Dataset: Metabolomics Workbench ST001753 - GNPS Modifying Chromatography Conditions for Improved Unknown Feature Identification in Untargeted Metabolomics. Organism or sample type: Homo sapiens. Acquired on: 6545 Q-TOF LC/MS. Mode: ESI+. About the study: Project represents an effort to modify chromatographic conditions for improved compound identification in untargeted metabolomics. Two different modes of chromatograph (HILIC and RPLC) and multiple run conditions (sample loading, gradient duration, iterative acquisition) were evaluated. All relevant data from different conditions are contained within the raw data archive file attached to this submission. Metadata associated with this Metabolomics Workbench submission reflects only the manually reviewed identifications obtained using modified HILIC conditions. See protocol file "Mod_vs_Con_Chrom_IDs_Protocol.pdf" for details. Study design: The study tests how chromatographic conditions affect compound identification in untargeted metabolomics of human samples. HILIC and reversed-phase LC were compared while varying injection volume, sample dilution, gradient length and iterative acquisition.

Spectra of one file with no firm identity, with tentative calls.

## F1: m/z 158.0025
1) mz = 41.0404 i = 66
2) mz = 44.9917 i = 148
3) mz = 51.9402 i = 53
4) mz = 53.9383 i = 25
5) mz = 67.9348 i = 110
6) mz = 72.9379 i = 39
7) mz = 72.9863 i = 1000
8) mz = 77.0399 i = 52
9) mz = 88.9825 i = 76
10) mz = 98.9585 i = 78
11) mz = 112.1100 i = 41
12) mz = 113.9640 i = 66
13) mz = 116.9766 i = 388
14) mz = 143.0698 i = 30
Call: Likely inorganic or metal-containing ion.

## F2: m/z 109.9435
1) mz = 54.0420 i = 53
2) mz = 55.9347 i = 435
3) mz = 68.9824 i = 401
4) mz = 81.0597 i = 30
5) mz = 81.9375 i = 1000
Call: Likely inorganic or metal-containing ion.

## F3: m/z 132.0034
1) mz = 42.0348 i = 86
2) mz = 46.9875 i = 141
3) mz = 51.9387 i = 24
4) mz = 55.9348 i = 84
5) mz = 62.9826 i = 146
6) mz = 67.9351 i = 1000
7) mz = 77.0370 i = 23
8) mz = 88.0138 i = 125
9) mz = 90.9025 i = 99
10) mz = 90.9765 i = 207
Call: Likely inorganic or metal-containing ion.

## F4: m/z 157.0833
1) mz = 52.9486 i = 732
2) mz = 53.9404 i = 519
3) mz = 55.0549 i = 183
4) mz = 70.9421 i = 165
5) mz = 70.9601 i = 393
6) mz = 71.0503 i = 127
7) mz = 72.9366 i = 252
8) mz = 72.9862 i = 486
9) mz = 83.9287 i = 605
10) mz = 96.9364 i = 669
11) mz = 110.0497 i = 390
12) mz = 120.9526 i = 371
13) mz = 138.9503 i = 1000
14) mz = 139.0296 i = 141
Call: Likely inorganic or metal-containing ion.

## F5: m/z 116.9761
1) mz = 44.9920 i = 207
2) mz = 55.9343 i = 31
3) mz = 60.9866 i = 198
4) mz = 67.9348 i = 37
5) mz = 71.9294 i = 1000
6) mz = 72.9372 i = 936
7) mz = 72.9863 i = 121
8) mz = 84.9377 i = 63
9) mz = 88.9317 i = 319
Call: Likely inorganic or metal-containing ion.

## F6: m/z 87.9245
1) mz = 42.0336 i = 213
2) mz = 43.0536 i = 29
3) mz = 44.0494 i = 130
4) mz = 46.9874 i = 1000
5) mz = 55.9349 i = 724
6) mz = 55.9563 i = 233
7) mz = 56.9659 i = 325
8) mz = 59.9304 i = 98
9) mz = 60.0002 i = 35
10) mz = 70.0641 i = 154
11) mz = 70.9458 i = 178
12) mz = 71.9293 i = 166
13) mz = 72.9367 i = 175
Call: Likely inorganic or metal-containing ion.

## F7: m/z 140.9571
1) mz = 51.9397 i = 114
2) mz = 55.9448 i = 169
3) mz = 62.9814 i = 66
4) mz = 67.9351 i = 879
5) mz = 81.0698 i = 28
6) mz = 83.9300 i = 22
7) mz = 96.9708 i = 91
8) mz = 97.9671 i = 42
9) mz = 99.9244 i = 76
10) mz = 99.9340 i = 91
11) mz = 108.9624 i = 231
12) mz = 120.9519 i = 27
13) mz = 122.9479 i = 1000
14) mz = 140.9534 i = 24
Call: Likely inorganic or metal-containing ion.

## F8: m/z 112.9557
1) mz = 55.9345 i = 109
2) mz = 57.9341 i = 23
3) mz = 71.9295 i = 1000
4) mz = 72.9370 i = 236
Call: Likely inorganic or metal-containing ion.

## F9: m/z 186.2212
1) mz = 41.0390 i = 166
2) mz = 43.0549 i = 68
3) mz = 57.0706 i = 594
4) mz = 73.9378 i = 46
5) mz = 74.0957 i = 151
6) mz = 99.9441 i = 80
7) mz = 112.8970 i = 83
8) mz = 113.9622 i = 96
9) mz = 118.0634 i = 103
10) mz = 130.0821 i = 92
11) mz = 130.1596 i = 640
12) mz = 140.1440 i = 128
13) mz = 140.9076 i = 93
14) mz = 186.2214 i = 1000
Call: Ion formula probably C12H28N+. This spectrum alone may not be enough to confirm it.
Peak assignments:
41.0390 = C3H5+ (C9H23N lost)
43.0549 = C3H7+ (C9H21N lost)
57.0706 = C4H9+ (C8H19N lost)
74.0957 = C4H12N+ (C8H16 lost)
130.1596 = C8H20N+ (C4H8 lost)
186.2214 = precursor

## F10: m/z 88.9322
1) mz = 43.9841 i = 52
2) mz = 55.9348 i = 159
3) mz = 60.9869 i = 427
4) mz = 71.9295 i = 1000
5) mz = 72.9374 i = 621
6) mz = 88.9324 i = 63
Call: Likely inorganic or metal-containing ion.

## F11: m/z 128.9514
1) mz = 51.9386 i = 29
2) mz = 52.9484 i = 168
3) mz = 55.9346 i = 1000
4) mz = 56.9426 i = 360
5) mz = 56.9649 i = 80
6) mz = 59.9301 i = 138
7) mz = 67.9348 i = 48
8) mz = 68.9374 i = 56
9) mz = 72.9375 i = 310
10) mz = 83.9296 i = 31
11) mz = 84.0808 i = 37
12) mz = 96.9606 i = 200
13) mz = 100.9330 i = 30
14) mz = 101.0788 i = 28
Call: Likely inorganic or metal-containing ion.

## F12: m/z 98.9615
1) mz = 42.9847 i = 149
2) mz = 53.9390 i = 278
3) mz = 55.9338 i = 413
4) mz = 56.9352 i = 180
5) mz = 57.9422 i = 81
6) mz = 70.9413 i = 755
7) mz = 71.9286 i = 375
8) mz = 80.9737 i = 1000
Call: Likely inorganic or metal-containing ion.

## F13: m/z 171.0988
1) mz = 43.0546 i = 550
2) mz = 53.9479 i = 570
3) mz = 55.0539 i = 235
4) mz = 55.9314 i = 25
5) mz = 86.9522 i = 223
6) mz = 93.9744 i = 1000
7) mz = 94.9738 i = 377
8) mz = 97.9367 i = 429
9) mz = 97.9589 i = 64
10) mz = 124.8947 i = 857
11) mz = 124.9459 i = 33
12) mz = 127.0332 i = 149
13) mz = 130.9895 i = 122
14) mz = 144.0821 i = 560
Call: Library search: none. No formula scored well. Fragments with one fitting formula: 43.0546 C3H7+.

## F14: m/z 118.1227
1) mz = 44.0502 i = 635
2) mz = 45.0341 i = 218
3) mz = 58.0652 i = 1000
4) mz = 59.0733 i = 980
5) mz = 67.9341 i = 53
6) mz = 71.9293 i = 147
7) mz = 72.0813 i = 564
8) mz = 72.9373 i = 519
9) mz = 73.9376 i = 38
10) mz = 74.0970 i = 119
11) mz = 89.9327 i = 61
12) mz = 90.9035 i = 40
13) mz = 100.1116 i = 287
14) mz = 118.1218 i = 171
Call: [M+H]+ of C6H15NO, probably N,N-Diethylethanolamine, CCN(CC)CCO. Class: Organonitrogen compounds.
Peak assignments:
44.0502 = C2H6N+ (C4H10O lost)
45.0341 = C2H5O+ (C4H11N lost)
58.0652 = C3H8N+ (C3H8O lost)
72.0813 = C4H10N+ (C2H6O lost)
74.0970 = C4H12N+ (C2H4O lost)
100.1116 = C6H14N+ (H2O lost)
118.1218 = precursor
Candidates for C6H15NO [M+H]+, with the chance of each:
N,N-Diethylethanolamine, CCN(CC)CCO (0.83)
other (0.17)

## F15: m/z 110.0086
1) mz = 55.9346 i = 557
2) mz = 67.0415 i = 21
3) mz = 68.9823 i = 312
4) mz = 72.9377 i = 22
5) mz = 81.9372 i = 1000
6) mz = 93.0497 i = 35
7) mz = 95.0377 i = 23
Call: Likely inorganic or metal-containing ion.

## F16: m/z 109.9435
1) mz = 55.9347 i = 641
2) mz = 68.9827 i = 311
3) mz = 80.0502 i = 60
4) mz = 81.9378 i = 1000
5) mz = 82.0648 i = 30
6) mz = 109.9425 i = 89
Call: Likely inorganic or metal-containing ion.

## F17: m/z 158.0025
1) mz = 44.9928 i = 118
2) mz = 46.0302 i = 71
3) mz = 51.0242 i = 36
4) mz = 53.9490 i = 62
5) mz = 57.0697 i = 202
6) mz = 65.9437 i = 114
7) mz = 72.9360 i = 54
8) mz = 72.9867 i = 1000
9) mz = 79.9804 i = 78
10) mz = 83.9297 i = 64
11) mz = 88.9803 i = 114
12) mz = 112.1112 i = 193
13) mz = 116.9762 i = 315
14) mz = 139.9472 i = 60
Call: Likely inorganic or metal-containing ion.

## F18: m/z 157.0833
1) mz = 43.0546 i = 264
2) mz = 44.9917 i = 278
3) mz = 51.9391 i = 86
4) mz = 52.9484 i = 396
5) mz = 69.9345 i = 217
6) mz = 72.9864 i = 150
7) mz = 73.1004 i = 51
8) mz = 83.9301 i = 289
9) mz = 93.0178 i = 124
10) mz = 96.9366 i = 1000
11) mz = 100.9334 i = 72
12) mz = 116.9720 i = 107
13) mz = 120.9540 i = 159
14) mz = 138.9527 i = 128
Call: Likely inorganic or metal-containing ion.

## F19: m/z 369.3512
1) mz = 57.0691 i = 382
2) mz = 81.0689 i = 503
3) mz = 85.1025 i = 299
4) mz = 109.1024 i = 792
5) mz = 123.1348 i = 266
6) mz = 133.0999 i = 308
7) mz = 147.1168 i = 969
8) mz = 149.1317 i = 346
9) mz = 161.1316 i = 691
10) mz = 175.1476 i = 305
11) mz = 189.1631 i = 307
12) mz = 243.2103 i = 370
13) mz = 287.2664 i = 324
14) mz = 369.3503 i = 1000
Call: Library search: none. No formula scored well. Fragments with one fitting formula: 161.1316 C12H17+, 149.1317 C11H17+, 147.1168 C11H15+, 57.0691 C4H9+.

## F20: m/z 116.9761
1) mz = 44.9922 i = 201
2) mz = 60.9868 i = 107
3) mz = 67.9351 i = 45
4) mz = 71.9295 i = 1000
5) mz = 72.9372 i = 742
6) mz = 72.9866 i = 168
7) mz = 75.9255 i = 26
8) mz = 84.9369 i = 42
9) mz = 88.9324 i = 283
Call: Likely inorganic or metal-containing ion.

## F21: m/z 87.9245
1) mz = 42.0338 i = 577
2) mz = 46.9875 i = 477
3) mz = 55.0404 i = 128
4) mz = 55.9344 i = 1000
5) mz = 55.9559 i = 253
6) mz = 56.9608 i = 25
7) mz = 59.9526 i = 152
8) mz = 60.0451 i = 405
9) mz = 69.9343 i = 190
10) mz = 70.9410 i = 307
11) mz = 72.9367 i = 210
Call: Likely inorganic or metal-containing ion.

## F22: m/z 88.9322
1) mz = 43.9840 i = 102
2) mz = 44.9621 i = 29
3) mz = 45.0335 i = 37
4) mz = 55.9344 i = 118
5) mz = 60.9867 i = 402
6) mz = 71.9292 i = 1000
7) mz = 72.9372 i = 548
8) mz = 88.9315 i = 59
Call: Likely inorganic or metal-containing ion.

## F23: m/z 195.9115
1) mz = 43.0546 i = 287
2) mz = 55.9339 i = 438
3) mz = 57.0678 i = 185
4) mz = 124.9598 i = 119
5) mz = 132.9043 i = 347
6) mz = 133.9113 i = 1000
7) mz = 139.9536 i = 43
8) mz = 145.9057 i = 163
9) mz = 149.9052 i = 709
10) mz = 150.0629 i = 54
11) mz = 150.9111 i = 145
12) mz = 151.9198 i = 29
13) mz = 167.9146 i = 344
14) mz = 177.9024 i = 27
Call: Likely inorganic or metal-containing ion.

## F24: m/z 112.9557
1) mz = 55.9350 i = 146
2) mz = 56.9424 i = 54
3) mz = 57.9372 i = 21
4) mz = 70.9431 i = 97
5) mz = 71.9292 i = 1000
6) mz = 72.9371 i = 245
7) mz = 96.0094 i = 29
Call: Likely inorganic or metal-containing ion.

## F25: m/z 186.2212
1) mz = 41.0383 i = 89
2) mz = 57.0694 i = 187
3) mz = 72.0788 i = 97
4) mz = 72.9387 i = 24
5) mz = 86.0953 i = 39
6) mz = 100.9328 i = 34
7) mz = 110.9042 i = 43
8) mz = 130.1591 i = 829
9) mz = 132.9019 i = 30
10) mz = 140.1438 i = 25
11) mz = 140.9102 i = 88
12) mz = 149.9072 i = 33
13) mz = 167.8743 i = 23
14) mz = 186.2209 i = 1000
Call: Ion formula probably C12H28N+. This spectrum alone may not be enough to confirm it.
Peak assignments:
41.0383 = C3H5+ (C9H23N lost)
57.0694 = C4H9+ (C8H19N lost)
86.0953 = C5H12N+ (C7H16 lost)
130.1591 = C8H20N+ (C4H8 lost)
186.2209 = precursor

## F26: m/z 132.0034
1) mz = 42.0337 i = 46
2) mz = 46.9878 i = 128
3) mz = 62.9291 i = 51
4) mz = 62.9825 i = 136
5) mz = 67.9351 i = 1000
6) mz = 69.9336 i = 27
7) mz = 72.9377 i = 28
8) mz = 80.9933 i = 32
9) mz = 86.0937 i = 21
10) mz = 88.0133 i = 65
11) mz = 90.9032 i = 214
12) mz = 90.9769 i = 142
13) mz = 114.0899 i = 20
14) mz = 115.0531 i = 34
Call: Likely inorganic or metal-containing ion.

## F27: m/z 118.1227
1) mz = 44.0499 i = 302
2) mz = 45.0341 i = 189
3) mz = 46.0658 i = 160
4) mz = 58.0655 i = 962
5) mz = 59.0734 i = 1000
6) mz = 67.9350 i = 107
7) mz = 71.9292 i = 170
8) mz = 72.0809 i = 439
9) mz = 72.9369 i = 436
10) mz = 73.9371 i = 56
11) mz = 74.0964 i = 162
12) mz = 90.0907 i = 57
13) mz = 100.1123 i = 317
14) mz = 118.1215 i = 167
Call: [M+H]+ of C6H15NO, probably N,N-Diethylethanolamine, CCN(CC)CCO. Class: Organonitrogen compounds.
Peak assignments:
44.0499 = C2H6N+ (C4H10O lost)
45.0341 = C2H5O+ (C4H11N lost)
46.0658 = C2H8N+ (C4H8O lost)
58.0655 = C3H8N+ (C3H8O lost)
72.0809 = C4H10N+ (C2H6O lost)
74.0964 = C4H12N+ (C2H4O lost)
90.0907 = C4H12NO+ (C2H4 lost)
100.1123 = C6H14N+ (H2O lost)
118.1215 = precursor
Candidates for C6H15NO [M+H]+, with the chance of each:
N,N-Diethylethanolamine, CCN(CC)CCO (0.83)
other (0.17)

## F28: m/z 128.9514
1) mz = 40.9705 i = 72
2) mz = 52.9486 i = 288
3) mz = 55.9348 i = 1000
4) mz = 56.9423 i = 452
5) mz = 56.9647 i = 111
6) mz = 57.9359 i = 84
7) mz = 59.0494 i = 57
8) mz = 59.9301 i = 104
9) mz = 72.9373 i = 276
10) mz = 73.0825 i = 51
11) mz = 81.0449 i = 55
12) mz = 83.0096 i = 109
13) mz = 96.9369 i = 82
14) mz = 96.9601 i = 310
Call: Likely inorganic or metal-containing ion.

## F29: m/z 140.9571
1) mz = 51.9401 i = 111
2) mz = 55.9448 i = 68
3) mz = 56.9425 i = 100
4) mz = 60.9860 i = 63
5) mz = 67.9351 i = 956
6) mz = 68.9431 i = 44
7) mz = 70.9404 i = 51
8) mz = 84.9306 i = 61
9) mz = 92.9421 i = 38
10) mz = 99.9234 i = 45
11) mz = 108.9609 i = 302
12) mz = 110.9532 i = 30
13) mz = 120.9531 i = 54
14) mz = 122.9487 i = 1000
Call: Likely inorganic or metal-containing ion.
